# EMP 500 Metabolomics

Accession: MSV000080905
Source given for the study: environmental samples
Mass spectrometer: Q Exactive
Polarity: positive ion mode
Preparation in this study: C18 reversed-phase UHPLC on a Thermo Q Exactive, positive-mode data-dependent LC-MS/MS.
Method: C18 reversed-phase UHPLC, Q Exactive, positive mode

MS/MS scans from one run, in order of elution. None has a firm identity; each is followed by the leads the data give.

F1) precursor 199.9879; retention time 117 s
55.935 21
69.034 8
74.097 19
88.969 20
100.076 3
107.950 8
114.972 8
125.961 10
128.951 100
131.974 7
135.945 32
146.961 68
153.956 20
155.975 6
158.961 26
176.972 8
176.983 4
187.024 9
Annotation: Likely inorganic or metal-containing ion. Confidence 0.80.

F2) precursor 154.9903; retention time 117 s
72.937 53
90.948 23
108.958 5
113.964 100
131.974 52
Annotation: Likely inorganic or metal-containing ion. Confidence 0.80.

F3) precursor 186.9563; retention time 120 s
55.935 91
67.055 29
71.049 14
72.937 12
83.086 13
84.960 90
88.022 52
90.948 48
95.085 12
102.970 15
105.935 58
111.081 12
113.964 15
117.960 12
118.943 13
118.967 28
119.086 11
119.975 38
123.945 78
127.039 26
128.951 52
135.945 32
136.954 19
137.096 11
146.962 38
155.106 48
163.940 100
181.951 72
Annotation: Likely inorganic or metal-containing ion. Confidence 0.80.

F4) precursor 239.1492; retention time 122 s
59.050 5 C3H7O+
73.029 11 C3H5O2+
84.960 5
87.044 7 C4H7O2+
89.060 100 C4H9O2+ from *CCOCCO
91.927 3
93.070 3
109.065 4
119.086 5 C9H11+
133.086 32 C6H13O3+ from *CCOCCOCCO
151.038 3
171.080 4
177.112 3
182.081 3
195.122 11 C8H19O5+ (C2H4O lost)
239.149 6 precursor
Annotation: Likely pentaethylene glycol, OCCOCCOCCOCCOCCO (C10H22O6, [M+H]+). Confidence 0.85.
Ranked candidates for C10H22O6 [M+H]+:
- pentaethylene glycol, OCCOCCOCCOCCOCCO: 0.85
- something else: 0.15

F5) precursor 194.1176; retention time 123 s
58.066 17 C3H8N+
89.060 6
107.049 3 C7H7O+ (C4H9NO lost)
135.044 54 C8H7O2+ (C3H9N lost)
136.047 3
194.118 100 precursor
Annotation: C11H16NO2+; most likely C11H16NO2 as [M]+. No structure assigned. Confidence 0.87.
Ranked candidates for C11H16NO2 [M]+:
- (4-carboxyphenyl)methyl-trimethylazanium, C[N+](C)(C)Cc1ccc(C(=O)O)cc1: 0.57
- (3-carboxyphenyl)methyl-trimethylazanium, C[N+](C)(C)Cc1cccc(C(=O)O)c1: 0.06
- something else: 0.37

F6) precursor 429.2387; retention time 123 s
74.092 4
76.874 4
84.045 5 C4H6NO+
84.117 5
109.101 5 C8H13+
153.092 4
171.104 6
184.112 7 C13H14N+
222.129 11 C16H16N+
226.170 5
228.102 5 C14H14NO2+
237.152 22 C17H19N+•
238.155 5
243.150 8 C15H19N2O+
253.134 33 C16H17N2O+
262.159 10 C19H20N+
270.112 17 C16H16NO3+
277.182 43 C20H23N+•
287.139 100 C16H19N2O3+
288.143 8
289.182 11 C21H23N+•
295.143 26 C18H19N2O2+
299.139 22 C17H19N2O3+
341.148 53
353.186 22 C21H25N2O3+ (C3H8O2 lost)
393.217 85 C24H29N2O3+ (2 H2O lost)
411.229 33 C24H31N2O4+ (H2O lost)
429.239 33 precursor
Annotation: Tentative composition C24H33N2O5+. Confidence 0.57.

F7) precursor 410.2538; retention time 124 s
81.070 4 C6H9+
113.097 4 C7H13O+
143.085 11 C11H11+
147.081 5 C10H11O+
161.096 4 C11H13O+
169.102 15 C13H13+
171.081 11 C12H11O+
181.102 12 C14H13+
183.118 6 C14H15+
189.091 40 C12H13O2+
195.116 13 C15H15+
197.096 20 C14H13O+
211.112 5 C15H15O+
223.112 5 C16H15O+
225.092 11 C15H13O2+
237.166 4
243.103 4
255.174 4
265.159 25 C19H21O+
283.169 40 C19H23O2+
293.153 21 C20H21O2+
311.163 27 C20H23O3+ (C2H13NO3 lost)
329.174 31 C20H25O4+ (C2H11NO2 lost)
330.178 5
347.185 45 C20H27O5+ (C2H9NO lost)
365.196 100 C20H29O6+ (C2H7N lost)
366.200 6
410.255 6 precursor
Annotation: Tentative composition C22H36NO6+. This scan alone may not settle the call. Confidence 0.61.

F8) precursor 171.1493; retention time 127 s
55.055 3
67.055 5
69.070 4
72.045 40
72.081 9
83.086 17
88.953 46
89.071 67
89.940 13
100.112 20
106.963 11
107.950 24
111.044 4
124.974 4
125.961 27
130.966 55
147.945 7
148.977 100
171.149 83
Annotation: Tentative composition C9H19N2O+. Some main peaks are unassigned, so the spectrum may be mixed.

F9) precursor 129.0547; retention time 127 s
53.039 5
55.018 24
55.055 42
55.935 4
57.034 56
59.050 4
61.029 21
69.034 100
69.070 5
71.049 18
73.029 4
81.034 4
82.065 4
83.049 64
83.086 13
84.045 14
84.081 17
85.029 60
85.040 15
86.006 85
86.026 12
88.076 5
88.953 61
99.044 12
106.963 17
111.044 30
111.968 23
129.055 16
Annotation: Losses from the precursor: H2O to 111.044, CH2O2 to 83.049, C2H4O2 to 69.034, C2H2O3 to 55.055. Fragments with one fitting formula: 111.044 C6H7O2+, 99.044 C5H7O2+, 85.040 C3H5N2O+, 85.029 C4H5O2+, 84.045 C4H6NO+, 83.049 C5H7O+, 71.049 C4H7O+, 69.034 C4H5O+, 61.029 C2H5O2+, 57.034 C3H5O+, 55.055 C4H7+, 55.018 C3H3O+, 53.039 C4H5+.

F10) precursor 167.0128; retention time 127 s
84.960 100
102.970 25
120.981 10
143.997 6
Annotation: Likely inorganic or metal-containing ion. Confidence 0.80.

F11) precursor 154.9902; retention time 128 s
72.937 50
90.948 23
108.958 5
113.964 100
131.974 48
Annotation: Likely inorganic or metal-containing ion. Confidence 0.80.

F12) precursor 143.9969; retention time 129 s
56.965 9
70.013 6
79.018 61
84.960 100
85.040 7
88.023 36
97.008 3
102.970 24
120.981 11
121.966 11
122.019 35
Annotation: Fragments with one fitting formula: 79.018 C5H3O+.

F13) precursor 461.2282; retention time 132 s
81.070 27 C6H9+
95.086 33 C7H11+
102.091 39 C5H12NO+
107.085 27 C8H11+
109.101 32 C8H13+
130.050 24 C5H8NO3+
176.107 24 C11H14NO+
183.117 31 C14H15+
217.159 45 C15H21O+
228.103 80 C14H14NO2+
232.097 34 C13H14NO3+
246.112 50 C14H16NO3+
256.097 86 C15H14NO3+
274.107 100 C15H16NO4+
283.169 24 C19H23O2+
287.138 29 C16H19N2O3+
302.102 96 C16H16NO5+
310.179 25 C20H24NO2+
319.129 26 C16H19N2O5+
326.212 47 C21H28NO2+
328.191 25 C20H26NO3+
352.189 37 C19H28O6+•
380.184 97 C23H26NO4+ (CH7NO3 lost)
398.194 78
408.180 27 C24H26NO5+ (2 H2O + NH3 lost)
415.220 30
426.189 60
443.220 60
Annotation: Tentative composition C24H33N2O7+. Confidence 0.79.

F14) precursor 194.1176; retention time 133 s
58.066 17 C3H8N+
89.060 6
107.049 2 C7H7O+ (C4H9NO lost)
133.086 2
135.044 53 C8H7O2+ (C3H9N lost)
136.047 2
194.118 100 precursor
Annotation: C11H16NO2+; most likely C11H16NO2 as [M]+. No structure assigned. Confidence 0.87.
Ranked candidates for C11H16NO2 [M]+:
- (4-carboxyphenyl)methyl-trimethylazanium, C[N+](C)(C)Cc1ccc(C(=O)O)cc1: 0.57
- (3-carboxyphenyl)methyl-trimethylazanium, C[N+](C)(C)Cc1cccc(C(=O)O)c1: 0.06
- something else: 0.37

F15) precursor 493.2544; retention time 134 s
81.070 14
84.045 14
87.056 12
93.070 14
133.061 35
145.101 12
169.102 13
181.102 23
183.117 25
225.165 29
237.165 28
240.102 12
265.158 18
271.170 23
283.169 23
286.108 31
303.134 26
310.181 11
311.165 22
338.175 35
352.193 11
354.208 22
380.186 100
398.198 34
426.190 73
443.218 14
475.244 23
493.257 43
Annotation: Losses from the precursor: H2O to 475.244. Candidate ion formulas, none certain: C25H37N2O8+, score 0.57. Top candidate: [M+H]+ of C25H36N2O8. Assuming C25H37N2O8+: assigned ions: 475.244 C25H35N2O7+, 443.218 C24H31N2O6+, 426.190 C24H28NO6+, 398.198 C23H28NO5+, 380.186 C23H26NO4+, 354.208 C22H28NO3+, 311.165 C20H23O3+, 310.181 C20H24NO2+, 303.134 C16H19N2O4+, 286.108 C16H16NO4+, 283.169 C19H23O2+, 271.170 C18H23O2+, 265.158 C19H21O+, 240.102 C15H14NO2+, 237.165 C18H21+, 225.165 C17H21+, 183.117 C14H15+, 181.102 C14H13+, 169.102 C13H13+, 133.061 C4H9N2O3+, 93.070 C7H9+, 87.056 C3H7N2O+, 84.045 C4H6NO+, 81.070 C6H9+.

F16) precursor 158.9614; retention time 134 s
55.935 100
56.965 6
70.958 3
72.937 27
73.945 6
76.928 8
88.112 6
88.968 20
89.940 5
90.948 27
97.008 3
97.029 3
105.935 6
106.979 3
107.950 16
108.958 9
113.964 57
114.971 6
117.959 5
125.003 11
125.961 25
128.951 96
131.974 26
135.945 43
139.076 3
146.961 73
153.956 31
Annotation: Likely inorganic or metal-containing ion. Confidence 0.80.

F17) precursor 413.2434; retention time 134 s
84.045 1 C4H6NO+
89.060 1
109.101 1 C8H13+
131.085 1
143.086 1 C11H11+
189.092 1 C12H13O2+
212.143 1 C15H18N+
213.151 1
238.904 1
254.189 1
269.213 4 C19H27N+•
280.205 1 C20H26N+
282.185 1
297.208 18 C20H27NO+•
298.214 4
299.164 1 C19H23O3+
308.200 2 C21H26NO+
309.208 4 C21H27NO+•
331.182 1
349.192 1 C22H25N2O2+ (C2H8O2 lost)
367.203 1 C22H27N2O3+ (C2H6O lost)
367.244 1
369.256 1
378.206 1
394.260 1
396.217 14 C24H30NO4+ (NH3 lost)
397.220 2
413.244 100 precursor
Annotation: Tentative composition C24H33N2O4+. Confidence 0.89.

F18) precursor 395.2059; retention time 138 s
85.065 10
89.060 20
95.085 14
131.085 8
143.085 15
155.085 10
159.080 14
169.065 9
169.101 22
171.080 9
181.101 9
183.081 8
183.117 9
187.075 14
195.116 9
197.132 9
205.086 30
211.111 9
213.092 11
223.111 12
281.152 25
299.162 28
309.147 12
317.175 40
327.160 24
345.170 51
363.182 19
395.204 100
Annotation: Candidate ion formulas, none certain: C21H31O7+, score 0.69. Top candidate: [M+H]+ of C21H30O7. Assuming C21H31O7+: assigned ions: 345.170 C20H25O5+, 327.160 C20H23O4+, 317.175 C19H25O4+, 309.147 C20H21O3+, 281.152 C19H21O2+, 213.092 C14H13O2+, 211.111 C15H15O+, 205.086 C12H13O3+, 197.132 C15H17+, 195.116 C15H15+, 187.075 C12H11O2+, 183.117 C14H15+, 183.081 C13H11O+, 181.101 C14H13+, 171.080 C12H11O+, 169.101 C13H13+, 169.065 C12H9O+, 159.080 C11H11O+, 155.085 C12H11+, 143.085 C11H11+, 95.085 C7H11+, 89.060 C4H9O2+, 85.065 C5H9O+.

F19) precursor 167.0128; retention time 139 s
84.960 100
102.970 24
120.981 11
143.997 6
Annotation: Likely inorganic or metal-containing ion. Confidence 0.80.
